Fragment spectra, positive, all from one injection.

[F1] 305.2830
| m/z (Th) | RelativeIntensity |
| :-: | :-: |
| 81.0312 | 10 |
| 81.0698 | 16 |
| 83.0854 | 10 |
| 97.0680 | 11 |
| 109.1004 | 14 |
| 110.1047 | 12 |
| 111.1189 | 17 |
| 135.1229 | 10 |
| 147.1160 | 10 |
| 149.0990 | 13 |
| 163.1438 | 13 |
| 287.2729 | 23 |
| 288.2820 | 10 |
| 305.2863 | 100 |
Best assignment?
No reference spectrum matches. Formula: undetermined. Small ions: 147.1160 C11H15+, 109.1004 C8H13+, 83.0854 C6H11+, 81.0698 C6H9+. Retention time: 435 s.

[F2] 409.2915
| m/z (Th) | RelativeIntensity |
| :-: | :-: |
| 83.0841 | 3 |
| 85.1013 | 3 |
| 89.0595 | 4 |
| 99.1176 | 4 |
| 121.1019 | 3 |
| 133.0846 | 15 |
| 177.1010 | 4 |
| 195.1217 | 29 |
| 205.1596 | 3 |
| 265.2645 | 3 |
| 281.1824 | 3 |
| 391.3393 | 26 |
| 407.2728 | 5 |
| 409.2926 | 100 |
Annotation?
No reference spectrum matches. Formula: undetermined. Small ions: 133.0846 C6H13O3+, 89.0595 C4H9O2+. Retention time: 439 s.

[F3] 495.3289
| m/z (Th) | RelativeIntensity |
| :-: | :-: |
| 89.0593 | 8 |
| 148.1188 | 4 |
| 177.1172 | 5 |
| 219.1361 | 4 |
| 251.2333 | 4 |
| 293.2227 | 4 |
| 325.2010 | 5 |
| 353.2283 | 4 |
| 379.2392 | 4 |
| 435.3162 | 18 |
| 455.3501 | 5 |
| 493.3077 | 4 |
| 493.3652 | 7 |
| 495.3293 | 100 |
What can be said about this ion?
Ion formula probably C28H47O7+. A better scan would help confirm this. Retention time: 444 s.

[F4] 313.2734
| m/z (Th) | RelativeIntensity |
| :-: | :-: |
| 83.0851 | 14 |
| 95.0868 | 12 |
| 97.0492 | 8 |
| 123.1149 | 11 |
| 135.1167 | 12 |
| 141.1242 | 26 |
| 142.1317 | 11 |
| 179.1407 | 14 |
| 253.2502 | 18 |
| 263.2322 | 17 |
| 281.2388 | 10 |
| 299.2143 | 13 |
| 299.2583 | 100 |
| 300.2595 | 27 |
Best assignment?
Ion formula probably C19H37O3+. A better scan would help confirm this. Retention time: 451 s.

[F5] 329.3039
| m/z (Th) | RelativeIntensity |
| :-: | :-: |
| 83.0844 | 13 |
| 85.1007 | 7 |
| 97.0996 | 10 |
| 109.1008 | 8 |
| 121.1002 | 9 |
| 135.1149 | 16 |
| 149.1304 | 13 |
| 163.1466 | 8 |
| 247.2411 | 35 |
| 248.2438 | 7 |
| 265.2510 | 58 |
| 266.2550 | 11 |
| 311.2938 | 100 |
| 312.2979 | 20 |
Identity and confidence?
C20H41O3+; most likely C20H40O3 as [M+H]+. No structure assigned. Retention time: 457 s.

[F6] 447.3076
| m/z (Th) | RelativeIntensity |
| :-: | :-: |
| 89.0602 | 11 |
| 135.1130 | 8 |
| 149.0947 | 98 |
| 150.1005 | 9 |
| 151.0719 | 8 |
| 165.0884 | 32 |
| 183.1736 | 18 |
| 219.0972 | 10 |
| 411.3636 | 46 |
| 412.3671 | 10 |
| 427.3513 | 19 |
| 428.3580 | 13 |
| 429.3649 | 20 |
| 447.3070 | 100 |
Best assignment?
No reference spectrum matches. Formula: undetermined. Small ions: 149.0947 C10H13O+. Retention time: 463 s.

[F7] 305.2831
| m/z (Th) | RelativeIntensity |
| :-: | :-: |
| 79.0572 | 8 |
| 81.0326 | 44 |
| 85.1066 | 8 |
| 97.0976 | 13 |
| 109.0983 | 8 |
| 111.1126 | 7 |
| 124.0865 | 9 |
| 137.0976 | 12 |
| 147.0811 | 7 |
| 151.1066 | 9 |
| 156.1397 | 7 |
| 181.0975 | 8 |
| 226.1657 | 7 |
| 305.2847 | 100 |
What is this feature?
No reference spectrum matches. Formula: undetermined. Small ions: 81.0326 C5H5O+. Retention time: 465 s.

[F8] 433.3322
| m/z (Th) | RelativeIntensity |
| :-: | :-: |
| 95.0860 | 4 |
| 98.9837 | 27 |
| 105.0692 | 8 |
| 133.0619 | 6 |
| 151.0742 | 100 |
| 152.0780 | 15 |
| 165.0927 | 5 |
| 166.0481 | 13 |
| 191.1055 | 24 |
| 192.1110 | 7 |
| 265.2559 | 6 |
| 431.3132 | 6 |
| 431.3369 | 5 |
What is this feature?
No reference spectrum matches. Candidate ion formulas, none certain: C24H49O4S+ (score 0.13, explains 39%). Small ions: 105.0692 C8H9+. Retention time: 479 s.

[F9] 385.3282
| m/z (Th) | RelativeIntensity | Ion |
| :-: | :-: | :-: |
| 81.0675 | 15 |  |
| 83.0842 | 25 | C6H11+ |
| 95.0847 | 22 | C7H11+ |
| 123.1148 | 17 | C9H15+ |
| 125.0940 | 12 |  |
| 126.0966 | 10 |  |
| 135.1143 | 25 |  |
| 149.1297 | 19 |  |
| 151.1431 | 10 |  |
| 181.1562 | 12 |  |
| 265.2498 | 100 | C18H33O+ |
| 266.2574 | 29 |  |
| 283.2633 | 46 |  |
| 338.3351 | 16 |  |
Identity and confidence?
C23H45O4+; most likely C23H44O4 as [M+H]+. No structure assigned. A better scan would help confirm this. Estimated probability 0.90. Retention time: 481 s.
Possible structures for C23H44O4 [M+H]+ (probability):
9-pentanoyloxyoctadecanoic acid, CCCCCCCCCC(CCCCCCCC(=O)O)OC(=O)CCCC, p=0.18
12-pentanoyloxyoctadecanoic acid, CCCCCCC(CCCCCCCCCCC(=O)O)OC(=O)CCCC, p=0.08
12-(3-methylbutanoyloxy)octadecanoic acid, CCCCCCC(CCCCCCCCCCC(=O)O)OC(=O)CC(C)C, p=0.05
12-(oxan-2-yloxy)octadecanoic acid, CCCCCCC(CCCCCCCCCCC(=O)O)OC1CCCCO1, p=0.04
not listed, p=0.65

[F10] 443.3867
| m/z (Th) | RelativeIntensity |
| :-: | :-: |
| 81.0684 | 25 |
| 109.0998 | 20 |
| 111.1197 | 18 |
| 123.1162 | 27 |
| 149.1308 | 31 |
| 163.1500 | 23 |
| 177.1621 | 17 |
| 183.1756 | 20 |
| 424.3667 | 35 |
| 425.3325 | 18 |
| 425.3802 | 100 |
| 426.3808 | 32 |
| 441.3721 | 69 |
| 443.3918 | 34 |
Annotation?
Ion formula C30H51O2+; adduct and structure open. Retention time: 500 s.

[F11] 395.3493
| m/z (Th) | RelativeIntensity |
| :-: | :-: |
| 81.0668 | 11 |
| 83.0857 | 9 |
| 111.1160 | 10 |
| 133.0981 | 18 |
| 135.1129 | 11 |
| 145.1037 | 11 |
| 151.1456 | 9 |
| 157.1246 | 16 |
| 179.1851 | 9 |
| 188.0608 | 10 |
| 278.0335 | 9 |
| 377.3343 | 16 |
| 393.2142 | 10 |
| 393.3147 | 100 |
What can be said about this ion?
Ion formula probably C25H47O3+. Another ion of the same compound would help confirm this. Some main peaks are unassigned, so the spectrum may be mixed. Retention time: 508 s.

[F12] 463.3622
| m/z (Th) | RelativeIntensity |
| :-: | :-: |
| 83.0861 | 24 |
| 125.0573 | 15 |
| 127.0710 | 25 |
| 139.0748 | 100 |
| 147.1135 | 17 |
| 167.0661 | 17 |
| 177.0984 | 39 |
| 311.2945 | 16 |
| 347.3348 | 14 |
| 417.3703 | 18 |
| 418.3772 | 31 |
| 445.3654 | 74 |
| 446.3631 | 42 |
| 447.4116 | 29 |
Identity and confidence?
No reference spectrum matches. Formula: undetermined. Small ions: 139.0748 C8H11O2+. Retention time: 512 s.

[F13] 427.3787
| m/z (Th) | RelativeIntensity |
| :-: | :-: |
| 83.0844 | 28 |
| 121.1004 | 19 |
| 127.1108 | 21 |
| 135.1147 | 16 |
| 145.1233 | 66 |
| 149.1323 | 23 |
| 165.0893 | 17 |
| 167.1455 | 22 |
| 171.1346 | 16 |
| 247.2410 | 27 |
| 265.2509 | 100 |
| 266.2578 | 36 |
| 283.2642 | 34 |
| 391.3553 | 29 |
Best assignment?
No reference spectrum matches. Formula: undetermined. Neutral losses: 2 H2O to 391.3553. Small ions: 127.1108 C8H15O+, 121.1004 C9H13+, 83.0844 C6H11+. Retention time: 522 s.

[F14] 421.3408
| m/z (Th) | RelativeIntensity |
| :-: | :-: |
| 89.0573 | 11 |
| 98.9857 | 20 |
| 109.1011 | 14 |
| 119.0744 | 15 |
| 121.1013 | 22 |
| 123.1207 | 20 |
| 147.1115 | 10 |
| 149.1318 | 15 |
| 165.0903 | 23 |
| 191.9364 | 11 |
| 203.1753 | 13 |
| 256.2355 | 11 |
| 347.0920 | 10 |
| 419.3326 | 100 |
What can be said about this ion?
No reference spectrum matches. Formula: undetermined. Small ions: 165.0903 C10H13O2+, 149.1318 C11H17+, 147.1115 C6H15N2O2+. Retention time: 527 s.

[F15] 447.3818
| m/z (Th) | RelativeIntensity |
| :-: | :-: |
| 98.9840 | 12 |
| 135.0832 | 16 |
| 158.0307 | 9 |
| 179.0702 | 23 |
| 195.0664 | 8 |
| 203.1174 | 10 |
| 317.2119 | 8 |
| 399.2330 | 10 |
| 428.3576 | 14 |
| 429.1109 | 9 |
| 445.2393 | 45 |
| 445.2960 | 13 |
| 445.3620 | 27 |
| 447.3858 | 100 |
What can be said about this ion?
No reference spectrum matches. Formula: undetermined. Retention time: 532 s.

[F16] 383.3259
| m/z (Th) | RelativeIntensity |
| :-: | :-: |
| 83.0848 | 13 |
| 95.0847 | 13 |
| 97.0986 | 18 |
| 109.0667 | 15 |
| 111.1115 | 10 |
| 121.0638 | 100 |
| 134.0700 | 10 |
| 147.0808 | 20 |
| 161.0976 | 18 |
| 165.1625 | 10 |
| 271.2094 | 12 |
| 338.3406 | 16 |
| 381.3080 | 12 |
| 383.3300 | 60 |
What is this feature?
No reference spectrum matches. Candidate ion formulas, none certain: C22H43N2O3+ (score 0.08, explains 36%). Small ions: 165.1625 C12H21+, 134.0700 C7H8N3+, 121.0638 C8H9O+, 95.0847 C7H11+, 83.0848 C6H11+. Retention time: 539 s.

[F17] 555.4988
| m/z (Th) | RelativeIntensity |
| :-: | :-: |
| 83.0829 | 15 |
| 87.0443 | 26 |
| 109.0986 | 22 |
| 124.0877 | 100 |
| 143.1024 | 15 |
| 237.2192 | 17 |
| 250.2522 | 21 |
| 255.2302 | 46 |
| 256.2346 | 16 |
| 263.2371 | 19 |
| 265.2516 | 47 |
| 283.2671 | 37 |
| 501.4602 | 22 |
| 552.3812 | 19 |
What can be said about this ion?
Ion formula C34H67O5+; adduct and structure open. A better scan would help confirm this. Retention time: 546 s.

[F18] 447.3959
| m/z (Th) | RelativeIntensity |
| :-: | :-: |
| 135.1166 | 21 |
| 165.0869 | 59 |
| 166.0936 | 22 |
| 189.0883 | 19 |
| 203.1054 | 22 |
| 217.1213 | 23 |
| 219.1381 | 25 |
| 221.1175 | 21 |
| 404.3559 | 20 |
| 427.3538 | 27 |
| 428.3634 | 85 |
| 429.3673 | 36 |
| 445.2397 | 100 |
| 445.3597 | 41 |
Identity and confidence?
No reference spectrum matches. Formula: undetermined. Retention time: 558 s.

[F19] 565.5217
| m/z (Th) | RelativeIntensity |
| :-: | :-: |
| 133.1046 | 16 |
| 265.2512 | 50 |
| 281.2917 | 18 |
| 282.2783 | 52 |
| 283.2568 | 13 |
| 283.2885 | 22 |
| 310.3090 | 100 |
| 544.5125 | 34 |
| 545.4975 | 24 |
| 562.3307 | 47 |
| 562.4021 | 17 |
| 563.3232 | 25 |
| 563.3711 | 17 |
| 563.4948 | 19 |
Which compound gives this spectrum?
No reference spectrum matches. Formula: undetermined. Retention time: 576 s.

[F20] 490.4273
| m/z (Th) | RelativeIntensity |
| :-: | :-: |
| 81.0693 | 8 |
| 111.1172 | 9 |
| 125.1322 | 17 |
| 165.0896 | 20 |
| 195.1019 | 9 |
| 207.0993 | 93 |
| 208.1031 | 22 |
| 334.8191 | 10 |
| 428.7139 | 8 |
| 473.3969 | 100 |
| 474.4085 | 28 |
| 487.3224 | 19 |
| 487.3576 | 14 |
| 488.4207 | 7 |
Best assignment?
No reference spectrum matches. Candidate ion formulas, none certain: C28H60NO3S+ (score 0.13, explains 48%). Small ions: 81.0693 C6H9+. Retention time: 600 s.

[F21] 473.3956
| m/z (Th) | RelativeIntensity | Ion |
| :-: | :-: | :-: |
| 98.9835 | 7 |  |
| 111.1161 | 9 | C8H15+ |
| 149.0976 | 14 |  |
| 153.0900 | 8 | C9H13O2+ |
| 165.0896 | 22 | C10H13O2+ |
| 166.0894 | 5 |  |
| 190.1389 | 4 |  |
| 195.0968 | 11 |  |
| 207.0995 | 100 | C12H15O3+ |
| 430.3767 | 10 |  |
| 430.4062 | 10 |  |
| 431.3983 | 6 |  |
| 471.2701 | 6 |  |
| 471.3300 | 74 |  |
Identity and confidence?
[M+H]+ of C31H52O3; probably alpha-TOCHOPHERYL ACETATE, CC(=O)Oc1c(C)c(C)c2c(c1C)CCC(C)(CCCC(C)CCCC(C)CCCC(C)C)O2 or a near isomer. A better scan would help confirm this. Estimated probability 0.87. Retention time: 602 s.
Possible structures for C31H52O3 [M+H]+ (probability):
alpha-TOCHOPHERYL ACETATE, CC(=O)Oc1c(C)c(C)c2c(c1C)CCC(C)(CCCC(C)CCCC(C)CCCC(C)C)O2, p=0.32
CC(=O)Oc1c(C)c(C)c2c(c1C)CCC(C)(CCCCC(C)CCCC(C)CCC(C)C)O2, p=0.06
CCCCCCCCCCCCCCCCC1(C)CCc2c(C)c(OC(C)=O)c(C)c(C)c2O1, p=0.05
CCC(CCCC(C)CCCC(C)C)CCC1(C)CCc2c(C)c(OC(C)=O)c(C)c(C)c2O1, p=0.04
not listed, p=0.53

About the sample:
Sample origin: Homo sapiens
MS platform: maXis impact HD
Study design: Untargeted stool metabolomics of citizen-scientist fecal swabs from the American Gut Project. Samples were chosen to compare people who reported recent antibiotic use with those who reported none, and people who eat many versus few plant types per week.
Extract: 90% ethanol-water
Method: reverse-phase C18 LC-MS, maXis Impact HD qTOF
Material: stool (fecal swab)
Project: American Gut Phase 1 - Metabolomics
